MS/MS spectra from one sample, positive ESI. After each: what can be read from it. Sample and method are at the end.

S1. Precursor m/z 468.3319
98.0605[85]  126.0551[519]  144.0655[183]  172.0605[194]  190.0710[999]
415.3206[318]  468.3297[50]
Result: Best ion formula, uncertain: C26H46NO6+. This spectrum alone may not be enough to confirm it. Confidence 0.54. Retention time: 5.1 min.
Peak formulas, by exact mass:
  172.0605 C7H10NO4+
  190.0710 C7H12NO5+
  468.3297 C26H46NO6+ (precursor)

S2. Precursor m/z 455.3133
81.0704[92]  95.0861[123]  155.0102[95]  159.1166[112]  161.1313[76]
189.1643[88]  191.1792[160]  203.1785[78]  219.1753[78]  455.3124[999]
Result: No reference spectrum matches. No formula scored well. Small ions: 159.1166 C12H15+, 95.0861 C7H11+, 81.0704 C6H9+. Retention time: 5.2 min.

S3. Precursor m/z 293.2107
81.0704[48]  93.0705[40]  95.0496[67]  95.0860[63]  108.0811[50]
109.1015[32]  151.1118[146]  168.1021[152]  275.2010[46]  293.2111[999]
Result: Composition C18H29O3+; not identified further. Class: Fatty Acyls. Confidence 1.00. Retention time: 5.1 min.
Ranked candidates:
  10-OPDA, CCC=CCC1C=CC(=O)C1CCCCCCCC(=O)O as [M+H]+, p=0.09
  8-(3-hydroxy-5-oxo-2-pent-2-enylcyclopentyl)octanoic acid, CCC=CCC1C(O)CC(=O)C1CCCCCCCC(=O)O as [M+H-H2O]+, p=0.04
  none of these, p=0.87
Peak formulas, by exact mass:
  81.0704 C6H9+
  93.0705 C7H9+
  95.0496 C6H7O+ loss of C12H22O2
  95.0860 C7H11+ loss of C11H18O3
  109.1015 C8H13+ loss of C10H16O3
  151.1118 C10H15O+ loss of C8H14O2
  275.2010 C18H27O2+ loss of H2O
  293.2111 C18H29O3+ (precursor)

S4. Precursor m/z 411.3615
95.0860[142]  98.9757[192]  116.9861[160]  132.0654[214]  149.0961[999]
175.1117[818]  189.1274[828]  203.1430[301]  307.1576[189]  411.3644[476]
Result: Tentatively CC(C)=CCCC(C)CCCC(C)=CCCC1(C)CCc2cc(C)c(C)c(C)c2O1 or a related isomer (C29H46O, [M+H]+). Class: Prenol lipids. Confidence 0.50. Retention time: 5.2 min.
Ranked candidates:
  CC(C)=CCCC(C)CCCC(C)=CCCC1(C)CCc2cc(C)c(C)c(C)c2O1 as [M+H]+, p=0.09
  CC(C)=CCCC(C)CCCC(C)CCCC1(C)CCc2c(C)c(O)c(C)c(C)c2O1 as [M+H-H2O]+, p=0.06
  CC(C)=CCCC(C)CCCC(C)=CCCC1(C)CCc2c(C)cc(C)c(C)c2O1 as [M+H]+ (in silico), p=0.03
  none of these, p=0.82
Peak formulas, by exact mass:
  95.0860 C7H11+
  149.0961 C10H13O+
  175.1117 C12H15O+
  189.1274 C13H17O+
  203.1430 C14H19O+
  411.3644 C29H47O+ (precursor)

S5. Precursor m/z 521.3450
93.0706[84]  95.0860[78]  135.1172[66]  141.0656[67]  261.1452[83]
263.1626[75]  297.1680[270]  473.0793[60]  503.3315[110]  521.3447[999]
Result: Best ion formula, uncertain: C28H50NaO7+. Confidence 0.55. Retention time: 5.1 min.
Peak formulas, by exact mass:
  93.0706 C7H9+
  95.0860 C7H11+
  135.1172 C10H15+
  261.1452 C14H22NaO3+
  263.1626 C14H24NaO3+
  297.1680 C14H26NaO5+
  521.3447 C28H50NaO7+ (precursor)

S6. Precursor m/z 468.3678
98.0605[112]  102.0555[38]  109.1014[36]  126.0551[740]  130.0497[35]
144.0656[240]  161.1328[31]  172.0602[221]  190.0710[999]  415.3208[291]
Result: Best ion formula, uncertain: C27H50NO5+. A better scan would help confirm this. Confidence 0.66. Retention time: 5.1 min.
Peak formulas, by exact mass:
  98.0605 C5H8NO+
  126.0551 C6H8NO2+
  144.0656 C6H10NO3+
  172.0602 C7H10NO4+
  190.0710 C7H12NO5+
  415.3208 C27H43O3+ loss of 2 H2O + NH3

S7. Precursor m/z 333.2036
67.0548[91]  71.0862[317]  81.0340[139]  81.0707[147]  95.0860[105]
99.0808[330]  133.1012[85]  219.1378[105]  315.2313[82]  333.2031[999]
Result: Best ion formula, uncertain: C18H30NaO4+. This spectrum alone may not be enough to confirm it. Confidence 0.61. Retention time: 5.2 min.
Peak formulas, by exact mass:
  67.0548 C5H7+
  71.0862 C5H11+
  81.0340 C5H5O+
  81.0707 C6H9+
  95.0860 C7H11+
  99.0808 C6H11O+
  133.1012 C10H13+
  219.1378 C14H19O2+ loss of C4H11NaO2
  333.2031 C18H30NaO4+ (precursor)

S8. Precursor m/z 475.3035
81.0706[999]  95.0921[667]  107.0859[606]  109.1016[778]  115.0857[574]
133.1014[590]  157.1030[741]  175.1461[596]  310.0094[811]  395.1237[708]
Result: Best ion formula, uncertain: C26H44NaO6+. A better scan would help confirm this. Confidence 0.72. Retention time: 5.2 min.
Peak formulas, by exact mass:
  81.0706 C6H9+
  107.0859 C8H11+
  109.1016 C8H13+
  133.1014 C10H13+

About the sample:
Source: Homo sapiens
Mass spectrometer: Q Exactive
Sample: material: feces; extract: methanol-water (1:1); method: C18 reverse phase, ESI positive, Q Exactive; time: visit T3; clinical group: rheumatoid arthritis; treatment: anti-inflammatory diet
Title: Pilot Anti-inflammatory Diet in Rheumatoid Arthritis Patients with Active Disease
